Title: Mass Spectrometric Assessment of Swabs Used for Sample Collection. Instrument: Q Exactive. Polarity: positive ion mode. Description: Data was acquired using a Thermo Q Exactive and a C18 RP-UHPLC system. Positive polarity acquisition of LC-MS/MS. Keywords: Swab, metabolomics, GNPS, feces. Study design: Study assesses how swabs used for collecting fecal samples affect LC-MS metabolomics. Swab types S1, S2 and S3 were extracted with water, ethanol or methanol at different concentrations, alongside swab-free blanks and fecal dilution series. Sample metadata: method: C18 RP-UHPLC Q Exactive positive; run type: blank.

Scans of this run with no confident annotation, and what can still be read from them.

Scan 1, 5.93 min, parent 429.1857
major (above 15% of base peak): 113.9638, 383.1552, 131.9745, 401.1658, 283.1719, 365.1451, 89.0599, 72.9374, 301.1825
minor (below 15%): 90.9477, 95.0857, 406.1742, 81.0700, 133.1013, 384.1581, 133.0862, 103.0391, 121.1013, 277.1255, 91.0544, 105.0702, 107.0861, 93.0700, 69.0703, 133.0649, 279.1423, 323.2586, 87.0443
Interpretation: Low-mass fragments fit 121.1013 C9H13+, 107.0861 C8H11+, 105.0702 C8H9+, 103.0391 C4H7O3+, 95.0857 C7H11+, 91.0544 C7H7+, 89.0599 C4H9O2+, 81.0700 C6H9+. Possible markers: 89.0599 (polyethylene glycol unit).

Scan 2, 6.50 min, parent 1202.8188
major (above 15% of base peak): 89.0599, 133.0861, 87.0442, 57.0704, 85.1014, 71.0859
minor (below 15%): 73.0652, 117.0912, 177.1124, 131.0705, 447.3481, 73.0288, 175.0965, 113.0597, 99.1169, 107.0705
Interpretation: Low-mass fragments fit 131.0705 C6H11O3+, 117.0912 C6H13O2+, 89.0599 C4H9O2+, 87.0442 C4H7O2+, 85.1014 C6H13+, 73.0652 C4H9O+, 71.0859 C5H11+, 57.0704 C4H9+. Possible markers: 89.0599 (polyethylene glycol unit).

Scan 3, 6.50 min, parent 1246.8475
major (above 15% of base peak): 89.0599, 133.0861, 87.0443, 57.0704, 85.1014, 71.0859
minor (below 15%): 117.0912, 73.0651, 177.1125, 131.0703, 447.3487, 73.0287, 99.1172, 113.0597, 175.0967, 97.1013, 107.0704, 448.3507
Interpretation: Low-mass fragments fit 131.0703 C6H11O3+, 117.0912 C6H13O2+, 89.0599 C4H9O2+, 87.0443 C4H7O2+, 85.1014 C6H13+, 73.0651 C4H9O+, 71.0859 C5H11+, 57.0704 C4H9+. Possible markers: 89.0599 (polyethylene glycol unit).

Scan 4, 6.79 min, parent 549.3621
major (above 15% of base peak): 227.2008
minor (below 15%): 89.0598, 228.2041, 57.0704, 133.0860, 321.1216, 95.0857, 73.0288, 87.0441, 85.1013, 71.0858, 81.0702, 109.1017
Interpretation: Low-mass fragments fit 89.0598 C4H9O2+, 57.0704 C4H9+. Tentative formulas, best first: C28H53O10+ 0.30.

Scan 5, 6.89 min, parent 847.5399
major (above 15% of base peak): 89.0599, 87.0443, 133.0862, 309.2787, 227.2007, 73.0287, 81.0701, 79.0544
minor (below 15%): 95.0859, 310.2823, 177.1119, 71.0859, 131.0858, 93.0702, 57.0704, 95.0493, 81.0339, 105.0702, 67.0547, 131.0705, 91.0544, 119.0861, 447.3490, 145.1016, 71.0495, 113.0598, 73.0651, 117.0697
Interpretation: Low-mass fragments fit 145.1016 C11H13+, 131.0858 C10H11+, 131.0705 C6H11O3+, 119.0861 C9H11+, 113.0598 C6H9O2+, 105.0702 C8H9+, 95.0859 C7H11+, 95.0493 C6H7O+, 93.0702 C7H9+, 91.0544 C7H7+, 89.0599 C4H9O2+, 87.0443 C4H7O2+, 81.0701 C6H9+, 81.0339 C5H5O+, 79.0544 C6H7+, 73.0287 C3H5O2+, 71.0859 C5H11+, 71.0495 C4H7O+, 67.0547 C5H7+, 57.0704 C4H9+. Possible markers: 89.0599 (polyethylene glycol unit).

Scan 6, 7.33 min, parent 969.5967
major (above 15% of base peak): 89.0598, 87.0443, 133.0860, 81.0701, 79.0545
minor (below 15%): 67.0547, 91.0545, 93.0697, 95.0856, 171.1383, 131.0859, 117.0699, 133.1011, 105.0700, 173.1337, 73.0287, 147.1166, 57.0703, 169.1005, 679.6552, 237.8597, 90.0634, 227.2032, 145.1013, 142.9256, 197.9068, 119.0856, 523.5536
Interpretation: Low-mass fragments fit 171.1383 C10H19O2+, 147.1166 C11H15+, 145.1013 C11H13+, 131.0859 C10H11+, 119.0856 C9H11+, 117.0699 C9H9+, 105.0700 C8H9+, 95.0856 C7H11+, 93.0697 C7H9+, 91.0545 C7H7+, 89.0598 C4H9O2+, 87.0443 C4H7O2+, 81.0701 C6H9+, 79.0545 C6H7+, 73.0287 C3H5O2+, 67.0547 C5H7+, 57.0703 C4H9+. Possible markers: 89.0598 (polyethylene glycol unit).

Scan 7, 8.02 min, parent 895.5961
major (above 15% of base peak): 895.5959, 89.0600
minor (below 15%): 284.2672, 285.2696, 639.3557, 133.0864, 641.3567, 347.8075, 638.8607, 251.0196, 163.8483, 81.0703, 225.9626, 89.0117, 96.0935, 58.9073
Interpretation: Tentative composition C44H88NaO16+. Another ion of the same compound would help confirm this.

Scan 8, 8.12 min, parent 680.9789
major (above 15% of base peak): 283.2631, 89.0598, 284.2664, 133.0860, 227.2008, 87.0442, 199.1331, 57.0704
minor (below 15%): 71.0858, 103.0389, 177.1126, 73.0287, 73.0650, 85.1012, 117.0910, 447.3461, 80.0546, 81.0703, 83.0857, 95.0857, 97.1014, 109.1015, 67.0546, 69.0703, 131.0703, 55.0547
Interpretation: Low-mass fragments fit 117.0910 C6H13O2+, 103.0389 C4H7O3+, 89.0598 C4H9O2+, 87.0442 C4H7O2+, 85.1012 C6H13+, 73.0650 C4H9O+, 73.0287 C3H5O2+, 71.0858 C5H11+, 57.0704 C4H9+. Possible markers: 89.0598 (polyethylene glycol unit).

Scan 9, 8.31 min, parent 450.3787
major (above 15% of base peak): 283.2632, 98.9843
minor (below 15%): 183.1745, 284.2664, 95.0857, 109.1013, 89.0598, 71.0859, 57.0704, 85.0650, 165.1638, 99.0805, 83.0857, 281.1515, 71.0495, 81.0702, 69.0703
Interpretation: The ion is C24H52NO6+. Some main peaks are unassigned, so the spectrum may be mixed.

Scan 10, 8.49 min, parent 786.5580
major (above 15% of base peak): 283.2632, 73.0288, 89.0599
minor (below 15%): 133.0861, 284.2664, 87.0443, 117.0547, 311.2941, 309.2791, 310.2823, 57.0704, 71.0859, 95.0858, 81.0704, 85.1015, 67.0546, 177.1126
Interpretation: Low-mass fragments fit 117.0547 C5H9O3+, 89.0599 C4H9O2+, 87.0443 C4H7O2+, 73.0288 C3H5O2+. Possible markers: 89.0599 (polyethylene glycol unit).

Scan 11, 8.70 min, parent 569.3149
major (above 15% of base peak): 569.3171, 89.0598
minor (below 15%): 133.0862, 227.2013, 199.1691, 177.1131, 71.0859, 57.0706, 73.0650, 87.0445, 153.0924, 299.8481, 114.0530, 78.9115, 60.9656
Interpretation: Likely dodecaethylene glycol, OCCOCCOCCOCCOCCOCCOCCOCCOCCOCCOCCOCCO (C24H50O13, [M+Na]+). Confidence 0.83.
Fragment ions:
  57.0706 C4H9+
  71.0859 C5H11+
  73.0650 C4H9O+
  87.0445 C4H7O2+
  89.0598 C4H9O2+ (piece *CCOCCO)
  199.1691 C12H23O2+
  227.2013 C14H27O2+
  569.3171 C24H50NaO13+ (precursor)
Possible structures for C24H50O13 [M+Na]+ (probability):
  dodecaethylene glycol, OCCOCCOCCOCCOCCOCCOCCOCCOCCOCCOCCOCCO: 0.83
  none of these: 0.17

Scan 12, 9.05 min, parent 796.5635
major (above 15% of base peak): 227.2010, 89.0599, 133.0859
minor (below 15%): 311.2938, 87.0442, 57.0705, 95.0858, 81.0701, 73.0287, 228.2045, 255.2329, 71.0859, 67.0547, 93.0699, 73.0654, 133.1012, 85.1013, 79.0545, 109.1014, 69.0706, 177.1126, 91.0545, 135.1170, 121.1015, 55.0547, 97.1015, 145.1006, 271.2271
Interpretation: Low-mass fragments fit 95.0858 C7H11+, 89.0599 C4H9O2+, 87.0442 C4H7O2+, 81.0701 C6H9+, 73.0287 C3H5O2+, 71.0859 C5H11+, 67.0547 C5H7+, 57.0705 C4H9+. Possible markers: 89.0599 (polyethylene glycol unit).

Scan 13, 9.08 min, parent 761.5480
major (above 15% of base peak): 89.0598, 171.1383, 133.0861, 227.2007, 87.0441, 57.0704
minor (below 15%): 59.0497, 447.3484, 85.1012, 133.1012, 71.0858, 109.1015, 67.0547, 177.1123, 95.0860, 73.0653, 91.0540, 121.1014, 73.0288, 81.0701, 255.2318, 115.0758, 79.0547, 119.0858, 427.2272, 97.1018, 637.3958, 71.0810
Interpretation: Low-mass fragments fit 171.1383 C10H19O2+, 121.1014 C9H13+, 119.0858 C9H11+, 115.0758 C6H11O2+, 109.1015 C8H13+, 97.1018 C7H13+, 95.0860 C7H11+, 91.0540 C7H7+, 89.0598 C4H9O2+, 87.0441 C4H7O2+, 85.1012 C6H13+, 81.0701 C6H9+, 79.0547 C6H7+, 73.0653 C4H9O+, 73.0288 C3H5O2+, 71.0858 C5H11+, 67.0547 C5H7+, 59.0497 C3H7O+, 57.0704 C4H9+. Possible markers: 89.0598 (polyethylene glycol unit).

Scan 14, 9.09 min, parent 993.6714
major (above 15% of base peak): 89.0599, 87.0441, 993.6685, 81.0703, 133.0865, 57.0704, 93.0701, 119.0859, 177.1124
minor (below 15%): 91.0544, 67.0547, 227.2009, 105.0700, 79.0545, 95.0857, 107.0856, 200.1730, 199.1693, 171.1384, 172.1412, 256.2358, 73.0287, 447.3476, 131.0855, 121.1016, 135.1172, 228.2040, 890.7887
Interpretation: C50H98NaO17+; most likely C50H98O17 as [M+Na]+. No structure assigned. Another ion of the same compound would help confirm this. Confidence 0.70.
Fragment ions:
  57.0704 C4H9+
  67.0547 C5H7+
  73.0287 C3H5O2+
  79.0545 C6H7+
  81.0703 C6H9+
  87.0441 C4H7O2+
  89.0599 C4H9O2+
  91.0544 C7H7+
  93.0701 C7H9+
  95.0857 C7H11+
  105.0700 C8H9+
  107.0856 C8H11+
  119.0859 C9H11+
  121.1016 C9H13+
  131.0855 C10H11+
  135.1172 C10H15+
  171.1384 C10H19O2+
  199.1693 C12H23O2+
  227.2009 C14H27O2+
  447.3476 C28H47O4+
  993.6685 C50H98NaO17+ (precursor)

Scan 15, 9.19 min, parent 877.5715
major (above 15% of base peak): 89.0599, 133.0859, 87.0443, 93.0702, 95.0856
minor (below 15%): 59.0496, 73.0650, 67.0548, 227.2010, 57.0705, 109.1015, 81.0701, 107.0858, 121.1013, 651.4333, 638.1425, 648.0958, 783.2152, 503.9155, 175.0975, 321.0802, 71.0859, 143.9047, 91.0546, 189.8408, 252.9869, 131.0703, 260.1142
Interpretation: Low-mass fragments fit 131.0703 C6H11O3+, 121.1013 C9H13+, 109.1015 C8H13+, 107.0858 C8H11+, 95.0856 C7H11+, 93.0702 C7H9+, 91.0546 C7H7+, 89.0599 C4H9O2+, 87.0443 C4H7O2+, 81.0701 C6H9+, 73.0650 C4H9O+, 71.0859 C5H11+, 67.0548 C5H7+, 59.0496 C3H7O+, 57.0705 C4H9+. Possible markers: 89.0599 (polyethylene glycol unit).

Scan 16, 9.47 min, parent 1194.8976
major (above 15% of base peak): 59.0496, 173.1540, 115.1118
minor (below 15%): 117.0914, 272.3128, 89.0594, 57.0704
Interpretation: Low-mass fragments fit 173.1540 C10H21O2+, 117.0914 C6H13O2+, 115.1118 C7H15O+, 59.0496 C3H7O+.
